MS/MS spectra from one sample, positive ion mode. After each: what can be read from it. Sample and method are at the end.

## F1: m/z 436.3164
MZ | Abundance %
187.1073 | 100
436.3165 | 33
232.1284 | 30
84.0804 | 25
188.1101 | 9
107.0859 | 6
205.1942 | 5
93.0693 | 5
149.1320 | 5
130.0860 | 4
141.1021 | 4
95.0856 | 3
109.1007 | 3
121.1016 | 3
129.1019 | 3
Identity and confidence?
Ranked ion formulas (unconfirmed): C24H42N3O4+ 0.70. The first would be C24H41N3O4 as [M+H]+. Assuming C24H42N3O4+: fragments: 232.1284 C9H18N3O4+, 205.1942 C15H25+, 187.1073 C8H15N2O3+, 149.1320 C11H17+, 141.1021 C7H13N2O+, 130.0860 C6H12NO2+, 107.0859 C8H11+, 93.0693 C7H9+, 84.0804 C5H10N+. Retention time: 8.1 min.

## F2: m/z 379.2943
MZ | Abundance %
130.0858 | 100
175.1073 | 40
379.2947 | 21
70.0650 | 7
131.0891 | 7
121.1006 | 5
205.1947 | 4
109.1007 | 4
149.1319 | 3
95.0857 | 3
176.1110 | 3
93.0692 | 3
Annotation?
Ranked ion formulas (unconfirmed): C22H39N2O3+ 0.88. The first would be C22H38N2O3 as [M+H]+. Assuming C22H39N2O3+: fragments: 205.1947 C15H25+, 175.1073 C7H15N2O3+, 130.0858 C6H12NO2+, 70.0650 C4H8N+. Retention time: 8.3 min.

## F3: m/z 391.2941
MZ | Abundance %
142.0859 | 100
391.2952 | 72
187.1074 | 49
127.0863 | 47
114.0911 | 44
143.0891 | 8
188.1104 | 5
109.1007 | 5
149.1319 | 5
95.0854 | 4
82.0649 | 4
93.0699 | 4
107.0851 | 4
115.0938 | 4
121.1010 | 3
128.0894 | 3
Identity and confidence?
[M+H]+ of C23H38N2O3; best candidate, uncertain: C=C1CCCC2(C)CCC(C(C)C)C(NC(=O)CN3CCCC3C(=O)OC)C12. Class: Prenol lipids. (p = 0.54). Retention time: 8.5 min.
Assigned peaks: m/z 82.0649 C5H8N+; m/z 95.0854 C7H11+; m/z 109.1007 C8H13+; m/z 114.0911 C6H12NO+; m/z 127.0863 C6H11N2O+; m/z 142.0859 C7H12NO2+; m/z 149.1319 C11H17+; m/z 187.1074 C8H15N2O3+; m/z 391.2952 C23H39N2O3+ precursor
Candidates for C23H38N2O3 [M+H]+, with the chance of each: C=C1CCCC2(C)CCC(C(C)C)C(NC(=O)CN3CCCC3C(=O)OC)C12 54%; other 46%

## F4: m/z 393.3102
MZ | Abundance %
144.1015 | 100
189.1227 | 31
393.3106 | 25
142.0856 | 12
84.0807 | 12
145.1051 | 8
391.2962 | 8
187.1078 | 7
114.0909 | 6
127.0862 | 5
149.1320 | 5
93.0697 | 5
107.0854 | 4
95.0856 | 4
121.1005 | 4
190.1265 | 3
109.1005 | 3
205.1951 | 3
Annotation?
Likely formula C23H40N2O3 ([M+H]+, ion C23H41N2O3+). (p = 0.76). Retention time: 8.6 min.
Assigned peaks: m/z 84.0807 C5H10N+; m/z 93.0697 C7H9+; m/z 95.0856 C7H11+; m/z 107.0854 C8H11+; m/z 114.0909 C6H12NO+; m/z 127.0862 C6H11N2O+; m/z 142.0856 C7H12NO2+; m/z 144.1015 C7H14NO2+; m/z 149.1320 C11H17+; m/z 187.1078 C8H15N2O3+; m/z 189.1227 C8H17N2O3+; m/z 393.3106 C23H41N2O3+ precursor

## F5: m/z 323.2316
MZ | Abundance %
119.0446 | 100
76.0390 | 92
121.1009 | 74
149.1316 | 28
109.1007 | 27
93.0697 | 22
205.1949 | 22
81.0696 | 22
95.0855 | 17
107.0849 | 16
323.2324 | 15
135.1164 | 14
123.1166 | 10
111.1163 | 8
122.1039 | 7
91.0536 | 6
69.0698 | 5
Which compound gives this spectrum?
Ion formula probably C18H31N2O3+. (p = 0.79). Retention time: 9.0 min.
Assigned peaks: m/z 69.0698 C5H9+; m/z 76.0390 C2H6NO2+; m/z 81.0696 C6H9+; m/z 91.0536 C7H7+; m/z 93.0697 C7H9+; m/z 95.0855 C7H11+; m/z 107.0849 C8H11+; m/z 109.1007 C8H13+; m/z 111.1163 C8H15+; m/z 119.0446 C3H7N2O3+; m/z 123.1166 C9H15+; m/z 135.1164 C10H15+; m/z 149.1316 C11H17+; m/z 205.1949 C15H25+; m/z 323.2324 C18H31N2O3+ precursor

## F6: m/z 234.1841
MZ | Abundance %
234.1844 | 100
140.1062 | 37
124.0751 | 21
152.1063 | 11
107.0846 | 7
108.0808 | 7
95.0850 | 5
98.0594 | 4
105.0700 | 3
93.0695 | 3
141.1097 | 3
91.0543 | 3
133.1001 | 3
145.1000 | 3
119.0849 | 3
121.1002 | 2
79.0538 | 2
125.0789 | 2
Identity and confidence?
Likely formula C15H23NO ([M+H]+, ion C15H24NO+). (p = 0.84). Retention time: 9.4 min.
Assigned peaks: m/z 79.0538 C6H7+; m/z 91.0543 C7H7+; m/z 93.0695 C7H9+; m/z 95.0850 C7H11+; m/z 98.0594 C5H8NO+; m/z 105.0700 C8H9+; m/z 107.0846 C8H11+; m/z 108.0808 C7H10N+; m/z 119.0849 C9H11+; m/z 124.0751 C7H10NO+; m/z 133.1001 C10H13+; m/z 140.1062 C8H14NO+; m/z 145.1000 C11H13+; m/z 152.1063 C9H14NO+; m/z 234.1844 C15H24NO+ precursor

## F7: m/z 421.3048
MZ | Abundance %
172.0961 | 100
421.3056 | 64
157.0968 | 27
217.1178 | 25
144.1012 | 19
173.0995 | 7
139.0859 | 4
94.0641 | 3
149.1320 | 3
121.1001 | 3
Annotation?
Ranked ion formulas (unconfirmed): C24H41N2O4+ 0.82. The first would be C24H40N2O4 as [M+H]+. Assuming C24H41N2O4+: assigned ions: 217.1178 C9H17N2O4+, 172.0961 C8H14NO3+, 157.0968 C7H13N2O2+, 144.1012 C7H14NO2+. Retention time: 9.5 min.

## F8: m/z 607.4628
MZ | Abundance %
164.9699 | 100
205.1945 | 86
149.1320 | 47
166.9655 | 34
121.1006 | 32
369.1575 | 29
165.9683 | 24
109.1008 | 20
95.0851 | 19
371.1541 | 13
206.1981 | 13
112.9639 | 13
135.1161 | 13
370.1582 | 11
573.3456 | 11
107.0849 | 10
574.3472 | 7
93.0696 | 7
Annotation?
By mass alone: 149.1320 C11H17+, 135.1161 C10H15+, 109.1008 C8H13+, 107.0849 C8H11+, 95.0851 C7H11+, 93.0696 C7H9+. Retention time: 13.6 min.

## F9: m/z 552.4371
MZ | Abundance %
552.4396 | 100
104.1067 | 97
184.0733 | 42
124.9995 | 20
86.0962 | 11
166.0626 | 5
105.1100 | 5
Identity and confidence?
Tentatively the lipid LPC O-21:0 (C29H62NO6P, [M+H]+). (p = 0.68). Retention time: 14.2 min.
Assigned peaks: m/z 86.0962 C5H12N+; m/z 104.1067 C5H14NO+; m/z 124.9995 C2H6O4P+; m/z 166.0626 C5H13NO3P+; m/z 184.0733 C5H15NO4P+; m/z 552.4396 C29H63NO6P+ precursor

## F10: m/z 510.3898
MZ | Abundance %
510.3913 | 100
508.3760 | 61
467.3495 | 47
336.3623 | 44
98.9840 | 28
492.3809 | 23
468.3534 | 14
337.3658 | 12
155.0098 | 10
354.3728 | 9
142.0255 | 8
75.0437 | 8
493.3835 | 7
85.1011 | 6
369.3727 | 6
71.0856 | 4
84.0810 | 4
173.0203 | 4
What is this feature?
Ion formula C26H57NO6P+; adduct and structure open. Class: Glycerophospholipids. (p = 1.00). Retention time: 14.3 min.
Assigned peaks: m/z 71.0856 C5H11+; m/z 75.0437 C3H7O2+; m/z 84.0810 C5H10N+; m/z 85.1011 C6H13+; m/z 98.9840 H4O4P+; m/z 142.0255 C2H9NO4P+; m/z 155.0098 C3H8O5P+; m/z 173.0203 C3H10O6P+; m/z 336.3623 C23H46N+; m/z 354.3728 C23H48NO+; m/z 369.3727 C24H49O2+; m/z 467.3495 C24H52O6P+; m/z 492.3809 C26H55NO5P+; m/z 510.3913 C26H57NO6P+ precursor

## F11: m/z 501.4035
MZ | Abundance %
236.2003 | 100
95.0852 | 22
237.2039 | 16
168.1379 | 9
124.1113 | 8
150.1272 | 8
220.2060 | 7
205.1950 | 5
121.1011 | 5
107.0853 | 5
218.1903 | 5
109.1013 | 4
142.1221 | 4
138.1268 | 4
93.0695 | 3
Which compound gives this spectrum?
Ion formula probably C31H53N2O3+. Class: Prenol lipids. (p = 0.76). Retention time: 15.9 min.
Assigned peaks: m/z 95.0852 C7H11+; m/z 107.0853 C8H11+; m/z 109.1013 C8H13+; m/z 124.1113 C8H14N+; m/z 142.1221 C8H16NO+; m/z 150.1272 C10H16N+; m/z 168.1379 C10H18NO+; m/z 205.1950 C15H25+; m/z 218.1903 C15H24N+; m/z 220.2060 C15H26N+; m/z 236.2003 C15H26NO+

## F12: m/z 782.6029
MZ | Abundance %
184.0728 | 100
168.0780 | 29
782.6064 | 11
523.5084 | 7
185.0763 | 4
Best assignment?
Ion formula probably C45H85NO7P+. Retention time: 16.2 min.
Assigned peaks: m/z 168.0780 C5H15NO3P+; m/z 184.0728 C5H15NO4P+; m/z 523.5084 C34H67O3+; m/z 782.6064 C45H85NO7P+ precursor

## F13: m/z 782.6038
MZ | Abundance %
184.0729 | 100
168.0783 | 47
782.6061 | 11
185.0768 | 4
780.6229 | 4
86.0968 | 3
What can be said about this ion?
Ion formula probably C45H85NO7P+. (p = 0.74). Retention time: 16.5 min.
Assigned peaks: m/z 168.0783 C5H15NO3P+; m/z 184.0729 C5H15NO4P+; m/z 782.6061 C45H85NO7P+ precursor

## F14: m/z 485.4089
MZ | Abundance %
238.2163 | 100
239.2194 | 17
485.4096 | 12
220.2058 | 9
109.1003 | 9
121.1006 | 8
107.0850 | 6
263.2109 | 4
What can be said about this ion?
Ion formula probably C31H53N2O2+. Class: Prenol lipids. (p = 0.65). Retention time: 16.9 min.
Assigned peaks: m/z 107.0850 C8H11+; m/z 109.1003 C8H13+; m/z 220.2058 C15H26N+; m/z 238.2163 C15H28NO+; m/z 263.2109 C16H27N2O+; m/z 485.4096 C31H53N2O2+ precursor

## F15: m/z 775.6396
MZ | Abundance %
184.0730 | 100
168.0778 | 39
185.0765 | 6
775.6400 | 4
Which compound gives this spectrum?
Ion formula probably C44H89NO7P+. What was isolated is the M+1 isotope of that ion. (p = 0.51). Retention time: 16.9 min.

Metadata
Sample origin: Dictyonella (sponge)
Extract: dichloromethane-methanol (1:1)
Material: frozen sponge tissue
Setting: Solomon Islands
Method: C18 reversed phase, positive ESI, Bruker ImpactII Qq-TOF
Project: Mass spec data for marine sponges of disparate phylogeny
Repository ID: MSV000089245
